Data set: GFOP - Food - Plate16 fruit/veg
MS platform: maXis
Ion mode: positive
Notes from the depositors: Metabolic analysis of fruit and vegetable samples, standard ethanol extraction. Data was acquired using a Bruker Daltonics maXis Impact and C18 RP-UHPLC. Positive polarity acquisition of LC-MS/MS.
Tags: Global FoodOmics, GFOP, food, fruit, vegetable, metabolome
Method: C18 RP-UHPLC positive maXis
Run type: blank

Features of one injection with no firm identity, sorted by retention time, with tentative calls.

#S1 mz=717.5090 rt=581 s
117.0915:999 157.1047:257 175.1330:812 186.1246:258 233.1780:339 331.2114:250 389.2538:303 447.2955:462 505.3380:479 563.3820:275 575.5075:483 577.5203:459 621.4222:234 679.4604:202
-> By mass alone: 117.0915 C6H13O2+. Formula candidates: C38H73N2O8S+ (score 0.13, explains 82%). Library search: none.

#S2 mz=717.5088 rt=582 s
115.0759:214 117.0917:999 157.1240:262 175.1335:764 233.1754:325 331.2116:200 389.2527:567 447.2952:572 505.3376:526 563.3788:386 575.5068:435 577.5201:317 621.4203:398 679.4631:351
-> By mass alone: 117.0917 C6H13O2+, 115.0759 C6H11O2+. No confident formula. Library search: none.

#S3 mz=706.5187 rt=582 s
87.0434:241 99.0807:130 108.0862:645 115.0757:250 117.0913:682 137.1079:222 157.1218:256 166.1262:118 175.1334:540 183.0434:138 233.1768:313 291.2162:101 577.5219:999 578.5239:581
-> By mass alone: 137.1079 C8H13N2+, 117.0913 C6H13O2+, 115.0757 C6H11O2+, 99.0807 C6H11O+, 87.0434 C4H7O2+. No confident formula. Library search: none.

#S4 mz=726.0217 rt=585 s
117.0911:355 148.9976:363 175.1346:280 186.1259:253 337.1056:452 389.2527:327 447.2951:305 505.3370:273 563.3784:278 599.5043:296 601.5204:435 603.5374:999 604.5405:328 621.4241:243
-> By mass alone: 117.0911 C6H13O2+. No confident formula. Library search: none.

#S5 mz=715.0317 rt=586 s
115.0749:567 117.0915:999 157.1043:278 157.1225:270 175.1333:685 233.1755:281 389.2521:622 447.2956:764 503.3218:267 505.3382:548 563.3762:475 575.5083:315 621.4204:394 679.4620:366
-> By mass alone: 157.1225 C9H17O2+, 117.0915 C6H13O2+. No confident formula. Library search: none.

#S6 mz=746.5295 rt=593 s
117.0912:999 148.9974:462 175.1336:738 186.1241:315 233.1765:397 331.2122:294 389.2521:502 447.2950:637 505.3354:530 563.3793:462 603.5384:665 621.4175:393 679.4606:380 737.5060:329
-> By mass alone: 117.0912 C6H13O2+. No confident formula. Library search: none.

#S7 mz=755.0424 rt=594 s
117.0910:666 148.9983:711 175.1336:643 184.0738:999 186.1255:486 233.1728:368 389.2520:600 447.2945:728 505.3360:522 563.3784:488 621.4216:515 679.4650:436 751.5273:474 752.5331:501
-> By mass alone: 117.0910 C6H13O2+. No confident formula. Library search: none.

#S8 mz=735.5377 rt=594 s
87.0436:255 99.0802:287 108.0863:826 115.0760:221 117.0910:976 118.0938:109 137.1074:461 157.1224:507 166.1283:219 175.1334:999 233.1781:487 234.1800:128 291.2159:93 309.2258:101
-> By mass alone: 157.1224 C9H17O2+, 137.1074 C8H13N2+, 117.0910 C6H13O2+, 115.0760 C6H11O2+, 87.0436 C4H7O2+. No confident formula. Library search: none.

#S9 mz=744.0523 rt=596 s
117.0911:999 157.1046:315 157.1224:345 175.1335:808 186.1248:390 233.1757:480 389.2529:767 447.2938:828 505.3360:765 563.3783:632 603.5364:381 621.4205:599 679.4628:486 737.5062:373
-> By mass alone: 157.1224 C9H17O2+, 117.0911 C6H13O2+. No confident formula. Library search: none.

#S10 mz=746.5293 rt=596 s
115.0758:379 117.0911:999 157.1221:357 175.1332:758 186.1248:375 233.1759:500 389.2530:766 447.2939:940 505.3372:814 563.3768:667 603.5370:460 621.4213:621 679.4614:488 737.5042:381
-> By mass alone: 117.0911 C6H13O2+, 115.0758 C6H11O2+. No confident formula. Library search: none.

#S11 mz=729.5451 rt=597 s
109.1013:44[C8H13+] 135.1163:59[C10H15+] 148.9987:80 183.0421:83[C5H12O5P+] 247.2439:49 265.2546:143 339.2915:115 600.5102:51 601.5217:301[C39H69O4+] 602.5229:112 603.5361:999[C39H71O4+] 604.5404:423 605.5435:97 726.5112:60
-> Tentatively CCCCCC=CCC=CCCCCCCCC(=O)OC(COC(=O)CCCCCCCCCCCCCCCCC)COP(=O)(O)OCC or a related isomer (C41H77O8P, [M+H]+). Confidence 0.55.
Possible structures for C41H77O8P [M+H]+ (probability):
- CCCCCC=CCC=CCCCCCCCC(=O)OC(COC(=O)CCCCCCCCCCCCCCCCC)COP(=O)(O)OCC, p=0.55
- other, p=0.45

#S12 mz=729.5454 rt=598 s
148.9986:79 183.0426:72 265.2544:124 339.2909:101[C21H39O3+] 600.5101:70 601.5215:259[C39H69O4+] 602.5225:109 603.5364:999[C39H71O4+] 604.5410:466 605.5437:81 726.5149:70
-> Tentatively CCCCCC=CCC=CCCCCCCCC(=O)OC(COC(=O)CCCCCCCCCCCCCCCCC)COP(=O)(O)OCC or a related isomer (C41H77O8P, [M+H]+). Confidence 0.55.
Possible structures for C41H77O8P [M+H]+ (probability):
- CCCCCC=CCC=CCCCCCCCC(=O)OC(COC(=O)CCCCCCCCCCCCCCCCC)COP(=O)(O)OCC, p=0.55
- other, p=0.45

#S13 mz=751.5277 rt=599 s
115.0750:173[C6H11O2+] 117.0913:311[C6H13O2+] 148.9978:999[C2H7NaO4P+] 389.2544:184 447.2933:250 505.3354:228 563.3756:165 603.5341:264 604.5406:163 621.4171:192 625.5189:477 626.5200:207 749.5137:191 751.5292:748[precursor]
-> Likely formula C41H77O8P ([M+Na]+, ion C41H77NaO8P+). A better scan would help confirm this. Confidence 0.91.
Possible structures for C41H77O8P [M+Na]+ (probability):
- CCCCCCCCC=CCCCCCCCC(=O)OCC(COP(=O)(O)OCC)OC(=O)CCCCCCCC=CCCCCCCCC, p=0.30
- CCCCCCCCC=CCCCCCCCC(=O)OCC(COP(=O)(OC)OC)OC(=O)CCCCCCCC=CCCCCCCCC, p=0.06
- other, p=0.64

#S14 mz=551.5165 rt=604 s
280.2662:72 281.2946:173[C18H37N2+] 282.2805:999[C18H36NO+] 283.2847:128 295.2770:225 296.2588:707[C18H34NO2+] 297.2645:137 299.3072:274[C18H39N2O+] 300.3127:55 313.2862:244[C18H37N2O2+] 314.2938:48 551.5125:174[precursor]
-> Ion formula probably C34H67N2O3+. Confidence 0.84.

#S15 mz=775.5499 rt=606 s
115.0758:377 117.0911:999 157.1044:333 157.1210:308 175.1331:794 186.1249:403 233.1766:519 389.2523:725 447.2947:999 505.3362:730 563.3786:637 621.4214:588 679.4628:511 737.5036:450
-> By mass alone: 117.0911 C6H13O2+, 115.0758 C6H11O2+. No confident formula. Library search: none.

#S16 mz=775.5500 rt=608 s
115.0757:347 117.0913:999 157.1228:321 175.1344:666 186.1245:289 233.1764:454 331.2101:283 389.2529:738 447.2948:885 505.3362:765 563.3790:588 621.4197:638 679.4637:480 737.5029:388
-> By mass alone: 157.1228 C9H17O2+, 117.0913 C6H13O2+, 115.0757 C6H11O2+. No confident formula. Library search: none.

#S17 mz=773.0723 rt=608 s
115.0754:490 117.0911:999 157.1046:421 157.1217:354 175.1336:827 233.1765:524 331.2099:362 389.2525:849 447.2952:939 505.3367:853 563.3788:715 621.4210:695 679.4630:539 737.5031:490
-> By mass alone: 117.0911 C6H13O2+, 115.0754 C6H11O2+. No confident formula. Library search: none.

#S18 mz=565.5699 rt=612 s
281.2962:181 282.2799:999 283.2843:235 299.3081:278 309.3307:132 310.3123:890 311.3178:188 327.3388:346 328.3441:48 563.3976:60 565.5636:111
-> Ion formula probably C36H73N2O2+. This spectrum alone may not be enough to confirm it.

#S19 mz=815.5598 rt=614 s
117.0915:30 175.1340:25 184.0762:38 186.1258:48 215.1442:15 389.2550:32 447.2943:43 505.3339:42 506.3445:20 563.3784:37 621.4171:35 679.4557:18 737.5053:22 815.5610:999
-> By mass alone: 117.0915 C6H13O2+. No confident formula. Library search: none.

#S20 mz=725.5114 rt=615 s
148.9982:765 265.2543:158 339.2935:92 577.5176:170[C37H69O4+] 578.5282:104 597.4892:139[C39H65O4+] 599.5033:505[C39H67O4+] 600.5087:179 601.5198:525[C39H69O4+] 602.5225:185 603.5356:999[C39H71O4+] 604.5421:181[C39H72O4+•] 723.4966:157 725.5129:435[precursor]
-> Likely formula C41H73O8P ([M+H]+, ion C41H74O8P+). A better scan would help confirm this. Confidence 0.89.
Possible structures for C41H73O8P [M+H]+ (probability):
- CCCCCC=CCC=CCCCCCCCC(=O)OCC(COP(=O)(O)OCC)OC(=O)CCCCCCCC=CCC=CCCCCC, p=0.30
- CCC=CCC=CCC=CCCCCCCCCCC(=O)OC(COC(=O)CCCCCCCC=CCCCCCC)COP(=O)(O)OCC, p=0.07
- other, p=0.63

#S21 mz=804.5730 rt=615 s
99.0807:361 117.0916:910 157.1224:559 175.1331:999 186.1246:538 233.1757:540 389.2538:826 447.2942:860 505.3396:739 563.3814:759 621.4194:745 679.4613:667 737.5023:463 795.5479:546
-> By mass alone: 157.1224 C9H17O2+, 117.0916 C6H13O2+, 99.0807 C6H11O+. No confident formula. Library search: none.

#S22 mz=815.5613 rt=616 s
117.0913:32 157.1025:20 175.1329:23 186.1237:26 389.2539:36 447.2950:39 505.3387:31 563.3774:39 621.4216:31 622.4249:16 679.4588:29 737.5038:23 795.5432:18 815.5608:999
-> By mass alone: 117.0913 C6H13O2+. No confident formula. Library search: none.

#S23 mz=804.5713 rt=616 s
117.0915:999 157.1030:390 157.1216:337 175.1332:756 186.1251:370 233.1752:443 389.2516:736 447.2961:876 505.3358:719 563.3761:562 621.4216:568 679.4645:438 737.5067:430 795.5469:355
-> By mass alone: 117.0915 C6H13O2+. No confident formula. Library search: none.

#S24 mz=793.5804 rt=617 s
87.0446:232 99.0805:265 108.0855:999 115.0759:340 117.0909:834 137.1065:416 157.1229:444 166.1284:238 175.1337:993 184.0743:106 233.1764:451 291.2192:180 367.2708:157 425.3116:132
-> By mass alone: 157.1229 C9H17O2+, 137.1065 C8H13N2+, 115.0759 C6H11O2+, 99.0805 C6H11O+, 87.0446 C4H7O2+. No confident formula. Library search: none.

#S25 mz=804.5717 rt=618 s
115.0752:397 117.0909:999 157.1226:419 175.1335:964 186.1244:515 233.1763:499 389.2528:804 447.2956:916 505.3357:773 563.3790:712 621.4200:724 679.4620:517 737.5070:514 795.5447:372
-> By mass alone: 157.1226 C9H17O2+. No confident formula. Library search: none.

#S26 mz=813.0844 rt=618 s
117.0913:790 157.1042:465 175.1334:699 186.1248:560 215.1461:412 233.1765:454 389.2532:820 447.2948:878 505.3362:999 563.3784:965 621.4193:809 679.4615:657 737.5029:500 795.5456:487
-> By mass alone: 117.0913 C6H13O2+. No confident formula. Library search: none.

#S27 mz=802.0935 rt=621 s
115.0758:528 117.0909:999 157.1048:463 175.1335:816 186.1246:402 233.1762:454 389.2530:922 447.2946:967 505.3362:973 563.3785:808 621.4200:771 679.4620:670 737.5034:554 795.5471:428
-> By mass alone: 115.0758 C6H11O2+. No confident formula. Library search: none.

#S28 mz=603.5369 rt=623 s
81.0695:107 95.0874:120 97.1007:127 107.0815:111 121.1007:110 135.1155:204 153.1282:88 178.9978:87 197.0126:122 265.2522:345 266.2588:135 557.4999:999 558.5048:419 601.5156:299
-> By mass alone: 153.1282 C10H17O+, 121.1007 C9H13+, 107.0815 C3H11N2O2+, 97.1007 C7H13+, 81.0695 C6H9+. No confident formula. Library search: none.

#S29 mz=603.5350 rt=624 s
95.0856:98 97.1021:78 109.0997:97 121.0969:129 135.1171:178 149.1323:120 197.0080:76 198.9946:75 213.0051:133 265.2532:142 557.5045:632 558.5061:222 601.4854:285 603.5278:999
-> By mass alone: 149.1323 C11H17+, 135.1171 C10H15+, 121.0969 C4H13N2O2+, 95.0856 C7H11+. No confident formula. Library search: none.
